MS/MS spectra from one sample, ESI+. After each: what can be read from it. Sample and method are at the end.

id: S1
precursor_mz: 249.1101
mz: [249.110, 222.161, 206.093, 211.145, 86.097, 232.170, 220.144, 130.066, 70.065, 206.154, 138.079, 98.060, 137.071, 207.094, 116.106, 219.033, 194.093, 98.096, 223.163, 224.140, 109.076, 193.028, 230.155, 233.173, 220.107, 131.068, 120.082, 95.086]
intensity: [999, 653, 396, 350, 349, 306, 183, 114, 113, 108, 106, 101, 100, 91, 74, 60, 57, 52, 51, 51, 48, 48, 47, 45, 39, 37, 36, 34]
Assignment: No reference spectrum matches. Formula: undetermined. Low-mass fragments fit 130.066 C9H8N+, 120.082 C8H10N+, 109.076 C6H9N2+, 98.096 C6H12N+, 98.060 C5H8NO+, 95.086 C7H11+, 86.097 C5H12N+, 70.065 C4H8N+. Often a marker: 130.066 (indole methylene), 86.097 (leucine or isoleucine immonium), 70.065 (proline immonium); isomers are possible. Elutes at 566 s.

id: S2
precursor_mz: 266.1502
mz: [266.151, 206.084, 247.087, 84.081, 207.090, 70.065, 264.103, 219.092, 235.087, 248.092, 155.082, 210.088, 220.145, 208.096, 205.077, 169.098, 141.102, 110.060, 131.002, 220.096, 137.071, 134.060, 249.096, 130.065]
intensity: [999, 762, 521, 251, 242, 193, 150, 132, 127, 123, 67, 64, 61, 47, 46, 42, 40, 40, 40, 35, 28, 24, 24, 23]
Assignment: Composition C13H20N3O3+; not identified further. A better scan would help confirm this. Elutes at 566 s.

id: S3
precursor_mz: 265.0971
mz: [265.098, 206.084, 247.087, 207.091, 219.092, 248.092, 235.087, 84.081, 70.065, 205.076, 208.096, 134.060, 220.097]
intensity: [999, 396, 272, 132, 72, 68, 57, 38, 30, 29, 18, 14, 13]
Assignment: [M+H]+ of C16H12N2O2, probably Perlolyrine, OCc1ccc(-c2nccc3c2[nH]c2ccccc23)o1. Elutes at 569 s.
Annotated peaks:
205.076 C14H9N2+ (C2H4O2 lost)
206.084 C14H10N2+•
219.092 C15H11N2+ (CH2O2 lost)
235.087 C15H11N2O+ (CH2O lost)
247.087 C16H11N2O+ (H2O lost)
265.098 C16H13N2O2+ (precursor)
Structure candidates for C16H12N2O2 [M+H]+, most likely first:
0.72 Perlolyrine, OCc1ccc(-c2nccc3c2[nH]c2ccccc23)o1
0.28 something else

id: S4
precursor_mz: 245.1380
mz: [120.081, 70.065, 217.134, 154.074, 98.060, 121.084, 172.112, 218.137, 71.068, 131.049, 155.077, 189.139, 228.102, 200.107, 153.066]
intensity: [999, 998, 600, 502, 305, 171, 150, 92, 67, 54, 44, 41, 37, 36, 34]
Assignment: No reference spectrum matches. Formula: undetermined. Low-mass fragments fit 172.112 C12H14N+, 120.081 C8H10N+, 70.065 C4H8N+. Often a marker: 120.081 (phenylalanine immonium), 70.065 (proline immonium); isomers are possible. Elutes at 575 s.

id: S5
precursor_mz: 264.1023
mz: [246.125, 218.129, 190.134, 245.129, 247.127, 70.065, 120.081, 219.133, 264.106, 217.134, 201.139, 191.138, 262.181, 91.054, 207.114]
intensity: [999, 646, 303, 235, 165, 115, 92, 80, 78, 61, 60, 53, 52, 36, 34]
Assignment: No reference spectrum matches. Formula: undetermined. Low-mass fragments fit 70.065 C4H8N+. Elutes at 585 s.

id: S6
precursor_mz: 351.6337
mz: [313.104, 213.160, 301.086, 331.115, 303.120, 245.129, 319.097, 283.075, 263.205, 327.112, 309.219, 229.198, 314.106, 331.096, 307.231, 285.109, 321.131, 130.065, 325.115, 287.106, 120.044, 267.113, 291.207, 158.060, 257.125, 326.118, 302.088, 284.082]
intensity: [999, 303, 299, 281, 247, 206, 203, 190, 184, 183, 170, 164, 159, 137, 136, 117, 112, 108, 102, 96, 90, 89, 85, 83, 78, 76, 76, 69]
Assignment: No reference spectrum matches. Formula: undetermined. Low-mass fragments fit 130.065 C9H8N+. Elutes at 587 s.

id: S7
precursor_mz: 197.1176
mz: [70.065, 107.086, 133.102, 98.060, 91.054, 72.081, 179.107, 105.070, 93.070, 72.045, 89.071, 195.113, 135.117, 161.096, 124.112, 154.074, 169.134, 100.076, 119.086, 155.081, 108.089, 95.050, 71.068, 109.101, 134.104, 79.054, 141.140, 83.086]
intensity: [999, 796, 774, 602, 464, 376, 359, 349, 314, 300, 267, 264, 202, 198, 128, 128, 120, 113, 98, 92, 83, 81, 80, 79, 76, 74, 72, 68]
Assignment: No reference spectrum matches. Formula: undetermined. Losses from the precursor: H2O to 179.107, 2 H2O to 161.096, CH2O2 + H2O to 133.102. Low-mass fragments fit 135.117 C10H15+, 133.102 C10H13+, 124.112 C8H14N+, 119.086 C9H11+, 109.101 C8H13+, 107.086 C8H11+, 105.070 C8H9+, 95.050 C6H7O+, 93.070 C7H9+, 91.054 C7H7+, 89.071 C3H9N2O+, 83.086 C6H11+, 79.054 C6H7+, 72.081 C4H10N+. Often a marker: 91.054 (benzyl or tropylium); isomers are possible. Elutes at 589 s.

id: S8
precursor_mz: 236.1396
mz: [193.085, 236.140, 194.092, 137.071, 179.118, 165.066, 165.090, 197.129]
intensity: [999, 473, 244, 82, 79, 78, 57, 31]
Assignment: Likely formula C12H17N3O2 ([M+H]+, ion C12H18N3O2+). Elutes at 601 s.
Annotated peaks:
137.071 C7H9N2O+ (C5H9NO lost)
165.066 C8H9N2O2+ (C4H9N lost)
179.118 C10H15N2O+ (C2H3NO lost)
193.085 C9H11N3O2+•
236.140 C12H18N3O2+ (precursor)
Structure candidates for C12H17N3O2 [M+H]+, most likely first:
0.12 Cc1nc2n(c(=O)c1C)CC(=O)NC2C(C)C (in silico)
0.88 something else

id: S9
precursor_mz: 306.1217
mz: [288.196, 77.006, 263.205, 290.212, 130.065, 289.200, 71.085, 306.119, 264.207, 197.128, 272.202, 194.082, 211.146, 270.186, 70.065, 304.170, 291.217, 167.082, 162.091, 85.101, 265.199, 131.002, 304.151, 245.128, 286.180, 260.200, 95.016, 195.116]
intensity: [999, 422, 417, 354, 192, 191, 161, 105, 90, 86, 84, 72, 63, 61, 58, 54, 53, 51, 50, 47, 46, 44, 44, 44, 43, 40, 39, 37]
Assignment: Composition C16H17N3NaO2+; not identified further. A better scan would help confirm this. Much of the strong signal is not assigned to this ion. Elutes at 603 s.

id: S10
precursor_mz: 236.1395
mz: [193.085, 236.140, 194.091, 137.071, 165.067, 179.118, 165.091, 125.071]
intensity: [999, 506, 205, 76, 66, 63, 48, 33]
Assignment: Likely formula C12H17N3O2 ([M+H]+, ion C12H18N3O2+). Elutes at 603 s.
Annotated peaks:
137.071 C7H9N2O+ (C5H9NO lost)
165.067 C8H9N2O2+ (C4H9N lost)
165.091 C10H13O2+ (C2H5N3 lost)
179.118 C10H15N2O+ (C2H3NO lost)
193.085 C9H11N3O2+•
236.140 C12H18N3O2+ (precursor)
Structure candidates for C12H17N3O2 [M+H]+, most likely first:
0.12 Cc1nc2n(c(=O)c1C)CC(=O)NC2C(C)C (in silico)
0.88 something else

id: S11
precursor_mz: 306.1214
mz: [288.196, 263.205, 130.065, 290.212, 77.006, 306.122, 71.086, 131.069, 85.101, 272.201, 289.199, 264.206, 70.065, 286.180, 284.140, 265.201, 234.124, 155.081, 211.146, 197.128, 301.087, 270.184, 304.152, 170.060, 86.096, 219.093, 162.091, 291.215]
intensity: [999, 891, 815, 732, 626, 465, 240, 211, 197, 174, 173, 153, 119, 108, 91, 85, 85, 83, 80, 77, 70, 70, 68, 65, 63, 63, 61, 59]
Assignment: Composition C16H17N3NaO2+; not identified further. A better scan would help confirm this. Much of the strong signal is not assigned to this ion. Elutes at 605 s.

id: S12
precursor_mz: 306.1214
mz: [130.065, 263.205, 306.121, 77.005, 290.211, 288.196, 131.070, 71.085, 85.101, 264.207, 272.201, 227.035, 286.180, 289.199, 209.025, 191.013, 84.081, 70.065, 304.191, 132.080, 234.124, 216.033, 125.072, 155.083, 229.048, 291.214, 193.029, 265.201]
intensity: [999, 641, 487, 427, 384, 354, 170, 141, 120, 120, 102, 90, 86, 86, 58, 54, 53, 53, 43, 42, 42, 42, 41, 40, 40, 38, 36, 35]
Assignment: Composition C16H17N3NaO2+; not identified further. A better scan would help confirm this. Elutes at 606 s.

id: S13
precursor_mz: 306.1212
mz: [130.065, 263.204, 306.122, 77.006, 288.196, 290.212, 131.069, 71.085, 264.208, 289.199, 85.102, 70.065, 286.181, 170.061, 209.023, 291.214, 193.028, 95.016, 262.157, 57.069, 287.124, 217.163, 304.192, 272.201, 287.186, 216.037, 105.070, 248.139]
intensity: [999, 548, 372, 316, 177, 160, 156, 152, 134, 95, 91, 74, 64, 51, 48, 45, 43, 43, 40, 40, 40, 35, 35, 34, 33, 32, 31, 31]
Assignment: Composition C16H17N3NaO2+; not identified further. A better scan would help confirm this. Elutes at 608 s.

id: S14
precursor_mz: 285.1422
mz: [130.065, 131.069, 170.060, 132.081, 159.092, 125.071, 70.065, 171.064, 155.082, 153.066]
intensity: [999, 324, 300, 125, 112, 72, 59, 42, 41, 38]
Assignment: cyclo(L-Trp-L-Pro), O=C1NC(Cc2c[nH]c3ccccc23)C(=O)N2CCCC12 or a close isomer (C16H17N3O2, [M+H]+). Class: Carboxylic acids and derivatives. What was isolated is the M+1 isotope of that ion. Elutes at 610 s.

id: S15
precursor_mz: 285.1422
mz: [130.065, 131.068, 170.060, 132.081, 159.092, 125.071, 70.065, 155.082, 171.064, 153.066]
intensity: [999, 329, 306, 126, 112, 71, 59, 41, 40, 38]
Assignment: cyclo(L-Trp-L-Pro), O=C1NC(Cc2c[nH]c3ccccc23)C(=O)N2CCCC12 or a close isomer (C16H17N3O2, [M+H]+). What was isolated is the M+1 isotope of that ion. Elutes at 612 s.

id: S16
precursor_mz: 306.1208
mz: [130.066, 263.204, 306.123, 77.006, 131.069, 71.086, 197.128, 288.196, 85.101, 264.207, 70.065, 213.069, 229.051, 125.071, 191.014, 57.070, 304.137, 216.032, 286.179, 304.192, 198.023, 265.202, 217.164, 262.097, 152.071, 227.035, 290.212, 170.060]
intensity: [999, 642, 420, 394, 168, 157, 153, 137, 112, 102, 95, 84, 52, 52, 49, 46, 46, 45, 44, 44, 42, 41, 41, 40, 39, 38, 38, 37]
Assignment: Composition C16H17N3NaO2+; not identified further. A better scan would help confirm this. Elutes at 615 s.

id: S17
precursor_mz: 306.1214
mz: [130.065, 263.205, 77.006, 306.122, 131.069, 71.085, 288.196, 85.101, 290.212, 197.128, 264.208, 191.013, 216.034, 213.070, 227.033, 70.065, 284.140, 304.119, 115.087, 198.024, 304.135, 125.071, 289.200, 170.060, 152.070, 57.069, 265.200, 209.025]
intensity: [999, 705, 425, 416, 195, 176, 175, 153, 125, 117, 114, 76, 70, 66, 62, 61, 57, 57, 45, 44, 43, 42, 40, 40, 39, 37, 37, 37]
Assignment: Composition C16H17N3NaO2+; not identified further. A better scan would help confirm this. Elutes at 617 s.

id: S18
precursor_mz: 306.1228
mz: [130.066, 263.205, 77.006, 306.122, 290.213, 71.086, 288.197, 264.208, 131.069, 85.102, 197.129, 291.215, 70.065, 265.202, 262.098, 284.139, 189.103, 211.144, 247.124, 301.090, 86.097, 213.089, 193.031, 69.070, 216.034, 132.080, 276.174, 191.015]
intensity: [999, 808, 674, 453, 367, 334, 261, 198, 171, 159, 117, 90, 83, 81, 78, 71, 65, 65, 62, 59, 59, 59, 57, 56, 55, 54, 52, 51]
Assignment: Best ion formula, uncertain: C16H17N3NaO2+. A better scan would help confirm this. Elutes at 618 s.

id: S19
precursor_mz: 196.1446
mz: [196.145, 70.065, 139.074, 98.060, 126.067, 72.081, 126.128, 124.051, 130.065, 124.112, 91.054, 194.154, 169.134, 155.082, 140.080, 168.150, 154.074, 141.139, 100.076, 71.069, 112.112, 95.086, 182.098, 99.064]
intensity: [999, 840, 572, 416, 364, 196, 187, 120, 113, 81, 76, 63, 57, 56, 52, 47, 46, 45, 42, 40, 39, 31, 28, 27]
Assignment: Likely formula C10H17N3O ([M+H]+, ion C10H18N3O+). Elutes at 622 s.
Annotated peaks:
70.065 C4H8N+
72.081 C4H10N+
91.054 C7H7+
98.060 C5H8NO+ (C5H10N2 lost)
100.076 C5H10NO+ (C5H8N2 lost)
112.112 C7H14N+ (C3H4N2O lost)
124.051 C5H6N3O+ (C5H12 lost)
124.112 C8H14N+ (C2H4N2O lost)
126.067 C5H8N3O+ (C5H10 lost)
126.128 C8H16N+ (C2H2N2O lost)
139.074 C6H9N3O+•
141.139 C8H17N2+ (C2HNO lost)
168.150 C9H18N3+ (CO lost)
169.134 C9H17N2O+ (HCN lost)
196.145 C10H18N3O+ (precursor)

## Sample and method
Instrument: maXis
Preparation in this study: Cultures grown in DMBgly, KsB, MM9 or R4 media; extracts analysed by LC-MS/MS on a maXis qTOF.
Run type: medium control
Medium: KsB
Project: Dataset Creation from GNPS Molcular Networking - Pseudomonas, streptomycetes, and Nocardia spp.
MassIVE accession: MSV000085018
